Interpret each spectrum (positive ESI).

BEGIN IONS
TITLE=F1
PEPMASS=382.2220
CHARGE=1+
322.201 18 C18H28NO4+ (loss of C2H4O2)
304.190 4
255.077 5
227.081 4
223.155 3
194.125 3
193.122 77 C12H17O2+
188.136 5
187.133 26 C10H19O3+
175.112 10 C12H15O+
165.127 43 C11H17O+
156.077 3
152.070 7 C8H10NO2+
148.120 4
147.117 100 C11H15+
147.044 4
138.055 4 C7H8NO2+
133.086 4
130.086 7 C6H12NO2+
121.101 18 C9H13+
119.085 15 C9H11+
110.071 10
107.085 9 C8H11+
105.070 18 C8H9+
95.085 3
91.054 9 C7H7+
89.060 8 C4H9O2+
87.044 10 C4H7O2+
86.096 4 C5H12N+
84.081 8 C5H10N+
81.070 7 C6H9+
79.054 5 C6H7+
72.081 3
70.065 6 C4H8N+
67.054 3
60.045 5 C2H6NO+
END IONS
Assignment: Likely formula C20H31NO6 ([M+H]+, ion C20H32NO6+). (p = 0.86). Retention 3.6 min.

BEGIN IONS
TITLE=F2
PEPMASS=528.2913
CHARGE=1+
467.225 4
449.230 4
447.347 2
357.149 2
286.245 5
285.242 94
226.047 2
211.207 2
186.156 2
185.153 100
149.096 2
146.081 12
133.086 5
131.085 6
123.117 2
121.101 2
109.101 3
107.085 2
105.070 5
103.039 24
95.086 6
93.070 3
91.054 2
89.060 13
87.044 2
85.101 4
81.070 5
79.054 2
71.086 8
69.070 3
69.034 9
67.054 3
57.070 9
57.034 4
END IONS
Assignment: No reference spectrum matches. Formula candidates: C25H42N3O9+ 0.16. By mass alone: 146.081 C6H12NO3+, 131.085 C10H11+, 103.039 C4H7O3+, 95.086 C7H11+, 89.060 C4H9O2+, 81.070 C6H9+, 71.086 C5H11+, 69.034 C4H5O+, 57.070 C4H9+. Retention 5.6 min.

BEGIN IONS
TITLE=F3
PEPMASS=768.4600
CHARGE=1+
447.347 5
205.107 6 C9H17O5+
177.112 8 C8H17O4+
157.101 3
145.101 3
133.086 32
133.065 3
131.085 7 C10H11+
131.070 3
129.070 3
125.060 3
123.080 4
119.085 4
117.091 3
117.070 4
117.055 4
109.065 3
107.085 3
107.049 5 C7H7O+
105.070 7 C8H9+
101.060 3
97.065 5 C6H9O+
95.085 5 C7H11+
95.049 9 C6H7O+
93.070 7 C7H9+
91.054 7 C7H7+
89.060 59 C4H9O2+
87.044 12 C4H7O2+
83.049 12 C5H7O+
81.070 8 C6H9+
81.034 18 C5H5O+
79.054 13 C6H7+
73.065 3
73.029 100 C3H5O2+
67.055 4 C5H7+
55.055 3
END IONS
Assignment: Tentative composition C33H70NO18+. A better scan would help confirm this. (p = 0.72). Retention 3.5 min.
Ranked candidates for C33H66O18 [M+NH4]+: 0.13 O=C(O)CCOCCOCCOCCOCCOCCOCCOCCOCCOCCOCCOCCOCCOCCOCCOCCO | 0.07 COC(=O)COCCOCCOCCOCCOCCOCCOCCOCCOCCOCCOCCOCCOCCOCCOCCO | 0.05 O=COCCOCCOCCOCCOCCOCCOCCOCCOCCOCCOCCOCCOCCOCCOCCOCCO (in silico) | 0.75 none of these

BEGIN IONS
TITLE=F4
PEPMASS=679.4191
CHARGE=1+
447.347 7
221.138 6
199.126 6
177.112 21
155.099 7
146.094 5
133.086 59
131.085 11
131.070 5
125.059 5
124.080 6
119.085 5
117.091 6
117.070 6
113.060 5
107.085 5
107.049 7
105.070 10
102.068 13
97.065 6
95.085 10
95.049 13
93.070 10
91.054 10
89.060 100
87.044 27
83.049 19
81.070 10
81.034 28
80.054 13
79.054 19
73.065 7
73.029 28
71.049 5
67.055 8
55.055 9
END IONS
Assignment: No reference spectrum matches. No confident formula. By mass alone: 131.085 C10H11+, 131.070 C6H11O3+, 119.085 C9H11+, 117.091 C6H13O2+, 117.070 C9H9+, 107.085 C8H11+, 107.049 C7H7O+, 105.070 C8H9+, 97.065 C6H9O+, 95.085 C7H11+, 95.049 C6H7O+, 93.070 C7H9+, 91.054 C7H7+, 89.060 C4H9O2+, 87.044 C4H7O2+, 83.049 C5H7O+, 81.070 C6H9+, 81.034 C5H5O+, 79.054 C6H7+, 73.065 C4H9O+, 73.029 C3H5O2+, 71.049 C4H7O+, 67.055 C5H7+, 55.055 C4H7+. Retention 4.1 min.

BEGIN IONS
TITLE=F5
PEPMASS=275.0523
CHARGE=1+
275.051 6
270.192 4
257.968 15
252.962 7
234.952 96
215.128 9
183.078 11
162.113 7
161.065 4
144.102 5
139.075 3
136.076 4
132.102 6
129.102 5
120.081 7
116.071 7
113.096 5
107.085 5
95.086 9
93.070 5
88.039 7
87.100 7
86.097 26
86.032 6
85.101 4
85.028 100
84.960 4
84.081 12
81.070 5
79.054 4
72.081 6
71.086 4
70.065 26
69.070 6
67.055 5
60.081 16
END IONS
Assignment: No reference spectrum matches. No confident formula. By mass alone: 116.071 C5H10NO2+, 93.070 C7H9+, 88.039 C3H6NO2+, 85.028 C4H5O2+, 84.081 C5H10N+, 72.081 C4H10N+, 70.065 C4H8N+, 69.070 C5H9+, 60.081 C3H10N+. Retention 3.3 min.

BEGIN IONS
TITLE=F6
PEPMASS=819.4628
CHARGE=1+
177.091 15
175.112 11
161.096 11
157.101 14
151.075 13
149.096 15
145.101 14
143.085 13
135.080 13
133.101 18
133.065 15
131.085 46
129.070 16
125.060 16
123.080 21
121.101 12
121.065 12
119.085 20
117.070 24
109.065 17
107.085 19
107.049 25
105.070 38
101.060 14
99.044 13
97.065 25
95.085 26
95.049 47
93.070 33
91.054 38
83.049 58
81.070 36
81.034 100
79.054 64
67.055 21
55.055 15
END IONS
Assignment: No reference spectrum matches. No confident formula. By mass alone: 157.101 C12H13+, 149.096 C10H13O+, 145.101 C11H13+, 143.085 C11H11+, 135.080 C9H11O+, 131.085 C10H11+, 129.070 C10H9+, 125.060 C7H9O2+, 123.080 C8H11O+, 121.101 C9H13+, 121.065 C8H9O+, 119.085 C9H11+, 117.070 C9H9+, 109.065 C7H9O+, 107.085 C8H11+, 107.049 C7H7O+, 105.070 C8H9+, 101.060 C5H9O2+, 99.044 C5H7O2+, 97.065 C6H9O+, 95.085 C7H11+, 95.049 C6H7O+, 93.070 C7H9+, 91.054 C7H7+, 83.049 C5H7O+, 81.070 C6H9+, 81.034 C5H5O+, 79.054 C6H7+, 67.055 C5H7+, 55.055 C4H7+. Retention 3.4 min.

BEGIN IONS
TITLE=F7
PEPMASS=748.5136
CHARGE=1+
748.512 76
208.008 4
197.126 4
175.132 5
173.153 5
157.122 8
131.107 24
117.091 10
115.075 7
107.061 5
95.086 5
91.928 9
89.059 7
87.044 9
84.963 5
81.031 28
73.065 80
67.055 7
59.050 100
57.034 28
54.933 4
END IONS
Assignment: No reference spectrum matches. No confident formula. By mass alone: 131.107 C7H15O2+, 117.091 C6H13O2+, 107.061 C6H7N2+, 95.086 C7H11+, 89.059 C4H9O2+, 87.044 C4H7O2+, 73.065 C4H9O+, 67.055 C5H7+, 59.050 C3H7O+, 57.034 C3H5O+. Retention 9.4 min.

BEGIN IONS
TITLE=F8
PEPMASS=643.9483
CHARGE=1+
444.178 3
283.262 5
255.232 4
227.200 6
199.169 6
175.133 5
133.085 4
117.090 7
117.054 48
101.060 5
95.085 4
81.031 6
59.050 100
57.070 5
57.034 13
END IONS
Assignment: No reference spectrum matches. No confident formula. By mass alone: 117.054 C5H9O3+, 101.060 C5H9O2+, 59.050 C3H7O+, 57.034 C3H5O+. Retention 9.4 min.

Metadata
Sample origin: Homo sapiens
Mass spectrometer: Q Exactive
Study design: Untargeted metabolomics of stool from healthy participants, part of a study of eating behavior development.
Method: C18 RP-UHPLC, Q Exactive, positive mode
Clinical group: healthy
Material: stool
Extract: ethanol-water (9:1)
Study: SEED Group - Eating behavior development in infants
